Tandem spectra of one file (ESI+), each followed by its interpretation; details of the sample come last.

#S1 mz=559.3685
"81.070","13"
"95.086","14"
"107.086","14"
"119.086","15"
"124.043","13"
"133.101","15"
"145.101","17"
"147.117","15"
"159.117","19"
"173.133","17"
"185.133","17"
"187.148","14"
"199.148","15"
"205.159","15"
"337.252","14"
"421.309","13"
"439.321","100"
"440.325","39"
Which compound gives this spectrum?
By mass alone: 173.133 C13H17+, 159.117 C12H15+, 147.117 C11H15+, 145.101 C11H13+, 133.101 C10H13+, 119.086 C9H11+, 107.086 C8H11+, 95.086 C7H11+, 81.070 C6H9+. tR 3.5 min.

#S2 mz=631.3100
"70.065","6" = C4H8N+
"86.097","20" = C5H12N+
"120.081","14" = C8H10N+
"132.042","20" = C6H7NNaO+
"180.102","7" = C10H14NO2+
"191.055","2"
"202.084","36" = C10H13NNaO2+
"203.087","5"
"204.064","21" = C9H11NNaO3+
"205.071","11"
"206.079","6" = C9H13NNaO3+
"325.152","18"
"326.155","2"
"329.147","100"
"330.150","17"
"534.219","2"
"563.321","5"
"631.310","7" = precursor
Identity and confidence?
Best ion formula, uncertain: C33H44N4NaO7+. tR 3.5 min.
Candidates for C33H44N4O7 [M+Na]+, with the chance of each: CCC1=C(C)C(Cc2[nH]c(Cc3[nH]c(CC4NC(=O)C(C)=C4CCO)c(C)c3CCC(=O)O)c(CCC(=O)O)c2C)NC1=O (25%) | other (75%)

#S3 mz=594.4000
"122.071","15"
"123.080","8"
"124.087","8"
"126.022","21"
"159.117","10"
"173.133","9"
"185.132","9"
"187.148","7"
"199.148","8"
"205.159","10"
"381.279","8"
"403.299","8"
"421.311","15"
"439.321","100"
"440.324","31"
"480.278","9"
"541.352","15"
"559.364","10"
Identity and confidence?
Ion C33H56NO8+, likely [M+NH4]+ of C33H52O8; structure open. Some main peaks are unassigned, so the spectrum may be mixed. tR 3.5 min.

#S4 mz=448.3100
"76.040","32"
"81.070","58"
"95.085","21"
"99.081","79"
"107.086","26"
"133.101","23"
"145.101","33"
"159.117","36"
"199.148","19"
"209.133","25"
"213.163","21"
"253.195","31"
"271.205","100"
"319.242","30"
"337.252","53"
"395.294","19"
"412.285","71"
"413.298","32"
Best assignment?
By mass alone: 159.117 C12H15+, 145.101 C11H13+, 133.101 C10H13+, 107.086 C8H11+, 95.085 C7H11+, 81.070 C6H9+, 76.040 C2H6NO2+. tR 3.4 min.

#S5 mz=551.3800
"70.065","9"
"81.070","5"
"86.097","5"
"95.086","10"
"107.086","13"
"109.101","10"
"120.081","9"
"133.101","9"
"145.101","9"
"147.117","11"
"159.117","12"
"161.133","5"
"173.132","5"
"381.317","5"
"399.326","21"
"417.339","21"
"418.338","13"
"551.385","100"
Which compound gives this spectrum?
By mass alone: 173.132 C13H17+, 161.133 C12H17+, 159.117 C12H15+, 147.117 C11H15+, 145.101 C11H13+, 133.101 C10H13+, 120.081 C8H10N+, 109.101 C8H13+, 107.086 C8H11+, 95.086 C7H11+, 86.097 C5H12N+, 81.070 C6H9+, 70.065 C4H8N+. tR 3.5 min.

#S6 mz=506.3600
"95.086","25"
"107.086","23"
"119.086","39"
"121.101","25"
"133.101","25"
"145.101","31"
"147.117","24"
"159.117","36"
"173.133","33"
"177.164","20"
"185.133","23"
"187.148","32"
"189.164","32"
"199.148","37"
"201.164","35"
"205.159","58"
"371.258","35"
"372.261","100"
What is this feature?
By mass alone: 173.133 C13H17+, 159.117 C12H15+, 147.117 C11H15+, 145.101 C11H13+, 133.101 C10H13+, 119.086 C9H11+, 107.086 C8H11+, 95.086 C7H11+. tR 3.5 min.

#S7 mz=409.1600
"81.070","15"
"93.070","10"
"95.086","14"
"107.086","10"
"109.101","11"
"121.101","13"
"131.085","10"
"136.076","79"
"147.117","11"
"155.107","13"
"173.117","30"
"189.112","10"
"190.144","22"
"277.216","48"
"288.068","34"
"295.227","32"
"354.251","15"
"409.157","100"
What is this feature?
By mass alone: 147.117 C11H15+, 131.085 C10H11+, 109.101 C8H13+, 107.086 C8H11+, 95.086 C7H11+, 93.070 C7H9+, 81.070 C6H9+. tR 3.5 min.

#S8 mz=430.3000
"76.040","54" = C2H6NO2+
"81.070","92" = C6H9+
"95.086","59" = C7H11+
"99.081","55" = C6H11O+
"105.070","37" = C8H9+
"107.086","50" = C8H11+
"109.101","49" = C8H13+
"121.101","43"
"133.101","44" = C10H13+
"145.101","44" = C11H13+
"147.117","40" = C11H15+
"157.101","41" = C12H13+
"159.117","50" = C12H15+
"161.133","37" = C12H17+
"209.133","49" = C16H17+
"337.253","64"
"412.285","100"
"413.305","42"
What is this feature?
Best ion formula, uncertain: C20H40N5O5+. The call may need more than this one scan. tR 3.4 min.

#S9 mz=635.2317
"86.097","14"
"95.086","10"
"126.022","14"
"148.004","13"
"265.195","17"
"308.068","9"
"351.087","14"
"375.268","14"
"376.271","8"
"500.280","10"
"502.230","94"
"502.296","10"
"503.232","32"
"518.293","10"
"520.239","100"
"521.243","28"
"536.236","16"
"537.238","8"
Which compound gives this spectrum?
By mass alone: 95.086 C7H11+, 86.097 C5H12N+. tR 3.5 min.

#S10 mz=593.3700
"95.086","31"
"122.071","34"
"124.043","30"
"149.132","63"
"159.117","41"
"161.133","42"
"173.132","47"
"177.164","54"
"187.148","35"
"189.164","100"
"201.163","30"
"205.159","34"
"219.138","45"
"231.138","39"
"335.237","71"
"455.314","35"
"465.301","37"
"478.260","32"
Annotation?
By mass alone: 173.132 C13H17+, 161.133 C12H17+, 159.117 C12H15+, 149.132 C11H17+, 95.086 C7H11+. tR 3.4 min.

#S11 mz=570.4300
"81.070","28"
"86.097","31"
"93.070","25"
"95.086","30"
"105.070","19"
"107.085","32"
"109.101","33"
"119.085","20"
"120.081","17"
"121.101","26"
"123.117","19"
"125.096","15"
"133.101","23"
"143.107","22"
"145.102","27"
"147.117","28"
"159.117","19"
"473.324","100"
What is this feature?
By mass alone: 159.117 C12H15+, 147.117 C11H15+, 145.102 C11H13+, 133.101 C10H13+, 123.117 C9H15+, 120.081 C8H10N+, 119.085 C9H11+, 109.101 C8H13+, 107.085 C8H11+, 105.070 C8H9+, 95.086 C7H11+, 93.070 C7H9+, 86.097 C5H12N+, 81.070 C6H9+. Ranked ion formulas (unconfirmed): C39H56NO2+, score 0.43. tR 3.4 min.

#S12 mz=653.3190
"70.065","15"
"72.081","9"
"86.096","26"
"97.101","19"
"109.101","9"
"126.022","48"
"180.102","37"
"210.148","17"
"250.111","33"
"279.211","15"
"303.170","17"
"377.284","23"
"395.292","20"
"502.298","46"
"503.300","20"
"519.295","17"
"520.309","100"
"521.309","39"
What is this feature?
By mass alone: 109.101 C8H13+, 97.101 C7H13+, 86.096 C5H12N+, 72.081 C4H10N+, 70.065 C4H8N+. tR 3.5 min.

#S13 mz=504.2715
"95.086","8" = C7H11+
"107.086","9" = C8H11+
"109.101","9" = C8H13+
"121.101","8"
"145.101","10" = C11H13+
"148.004","100"
"159.117","10" = C12H15+
"243.138","15"
"307.241","18"
"335.237","15"
"353.247","49"
"354.251","13"
"371.258","43"
"372.260","13"
"389.269","21"
"407.279","14"
"486.265","37" = C26H41NNaO4S+
"487.263","9"
Annotation?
Ion C26H43NNaO5S+, likely [M+Na]+ of C26H43NO5S; structure open. A better scan would help confirm this. tR 3.5 min.
Candidates for C26H43NO5S [M+Na]+, with the chance of each: CC(CCC(=O)NCCS(=O)(=O)O)C1CCC2C3CC=C4CC(O)CCC4(C)C3CCC12C (20%) | CC(CCC(=O)NCCS(=O)(=O)O)C1CCC2C3C(O)CC4CC=CCC4(C)C3CCC12C (in silico) (3%) | other (77%)

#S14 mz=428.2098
"81.070","2"
"95.086","2"
"107.049","2"
"107.085","2"
"109.101","2"
"121.101","1"
"123.117","5" = C9H15+
"126.022","5" = C2H8NO3S+
"133.101","1"
"137.060","4"
"137.096","2"
"151.112","2"
"159.117","2"
"165.091","100" = C10H13O2+
"166.095","11"
"206.049","2"
"276.126","10" = C12H22NO4S+
"411.287","2"
What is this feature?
Ion C21H34NO6S+, likely [M+H]+ of C21H33NO6S; structure open. Class: Benzopyrans. tR 3.6 min.
Candidates for C21H33NO6S [M+H]+, with the chance of each: Cc1c(C)c2c(c(C)c1O)CCC(C)(CCCC(C)C(=O)NCCS(=O)(=O)O)O2 (in silico) (18%) | other (82%)

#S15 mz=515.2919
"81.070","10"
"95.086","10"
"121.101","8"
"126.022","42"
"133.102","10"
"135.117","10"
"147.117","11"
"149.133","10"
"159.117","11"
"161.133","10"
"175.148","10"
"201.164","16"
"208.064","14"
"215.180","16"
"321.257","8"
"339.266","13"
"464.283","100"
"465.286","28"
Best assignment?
By mass alone: 161.133 C12H17+, 159.117 C12H15+, 149.133 C11H17+, 147.117 C11H15+, 135.117 C10H15+, 133.102 C10H13+, 95.086 C7H11+, 81.070 C6H9+. tR 3.4 min.

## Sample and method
Source: Mus musculus
Acquired on: Q Exactive
Preparation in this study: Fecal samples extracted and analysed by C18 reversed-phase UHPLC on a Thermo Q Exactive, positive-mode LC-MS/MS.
Material: feces
Strain: C57BL/6N
Treatment: control (no sleep disruption)
Method: C18 RP UHPLC, Q Exactive, positive mode
Latitude and longitude as deposited: 42.06 N, 87.67 W
Time: day 4 of sleep disruption
Medium: high-fat diet
Study: ONR MouseStudy
